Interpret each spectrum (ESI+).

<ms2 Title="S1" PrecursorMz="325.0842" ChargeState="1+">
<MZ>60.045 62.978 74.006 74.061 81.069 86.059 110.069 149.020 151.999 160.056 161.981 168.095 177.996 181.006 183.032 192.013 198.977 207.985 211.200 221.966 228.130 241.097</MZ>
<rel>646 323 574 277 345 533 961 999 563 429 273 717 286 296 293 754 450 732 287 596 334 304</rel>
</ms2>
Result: Fragments with one fitting formula: 86.059 C4H8NO+, 60.045 C2H6NO+.

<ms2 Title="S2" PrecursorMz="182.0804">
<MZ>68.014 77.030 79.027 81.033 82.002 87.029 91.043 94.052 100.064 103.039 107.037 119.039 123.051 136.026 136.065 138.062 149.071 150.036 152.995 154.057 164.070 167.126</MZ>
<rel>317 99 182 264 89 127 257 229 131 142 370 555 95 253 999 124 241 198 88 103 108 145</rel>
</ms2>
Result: Losses from the precursor: H2O to 164.070. Fragments with one fitting formula: 103.039 C4H7O3+, 68.014 C3H2NO+.

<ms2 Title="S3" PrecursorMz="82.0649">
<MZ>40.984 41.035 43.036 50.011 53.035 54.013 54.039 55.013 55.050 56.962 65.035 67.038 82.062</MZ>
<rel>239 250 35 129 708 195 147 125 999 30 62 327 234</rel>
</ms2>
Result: Best ion formula, uncertain: C5H8N+. The call may need more than this one scan. Some main peaks are unassigned, so the spectrum may be mixed.

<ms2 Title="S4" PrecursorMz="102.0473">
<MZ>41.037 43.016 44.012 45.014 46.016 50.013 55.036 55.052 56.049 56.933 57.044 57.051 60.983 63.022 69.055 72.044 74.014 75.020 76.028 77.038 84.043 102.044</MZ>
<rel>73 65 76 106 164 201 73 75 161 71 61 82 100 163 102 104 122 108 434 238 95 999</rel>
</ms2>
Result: No confident match or formula.

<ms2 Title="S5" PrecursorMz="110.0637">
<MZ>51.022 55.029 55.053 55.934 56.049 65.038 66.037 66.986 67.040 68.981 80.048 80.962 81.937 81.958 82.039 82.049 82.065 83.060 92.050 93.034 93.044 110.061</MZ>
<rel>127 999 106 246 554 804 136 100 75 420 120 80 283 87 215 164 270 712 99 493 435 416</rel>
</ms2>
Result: Unknown.

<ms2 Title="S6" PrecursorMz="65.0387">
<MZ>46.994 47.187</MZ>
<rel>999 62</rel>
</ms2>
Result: Best ion formula, uncertain: C5H5+. May be an in-source fragment.

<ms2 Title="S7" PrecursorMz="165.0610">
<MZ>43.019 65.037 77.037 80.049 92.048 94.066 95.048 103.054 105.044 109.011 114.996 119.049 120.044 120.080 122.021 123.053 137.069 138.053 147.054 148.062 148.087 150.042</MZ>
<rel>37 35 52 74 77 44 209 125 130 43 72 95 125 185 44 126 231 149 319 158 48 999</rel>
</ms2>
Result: Fragments with one fitting formula: 120.080 C8H10N+, 103.054 C8H7+. Possible markers: 120.080 (phenylalanine immonium).

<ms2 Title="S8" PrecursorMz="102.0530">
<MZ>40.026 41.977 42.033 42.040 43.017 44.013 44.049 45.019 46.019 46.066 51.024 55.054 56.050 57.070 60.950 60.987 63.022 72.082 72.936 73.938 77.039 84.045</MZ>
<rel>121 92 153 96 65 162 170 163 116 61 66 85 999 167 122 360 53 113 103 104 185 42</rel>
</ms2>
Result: Fragments with one fitting formula: 55.054 C4H7+, 46.066 C2H8N+, 44.049 C2H6N+, 43.017 C2H3O+, 42.033 C2H4N+.

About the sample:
Species: Homo sapiens
Instrument: 6545 Q-TOF LC/MS
Project: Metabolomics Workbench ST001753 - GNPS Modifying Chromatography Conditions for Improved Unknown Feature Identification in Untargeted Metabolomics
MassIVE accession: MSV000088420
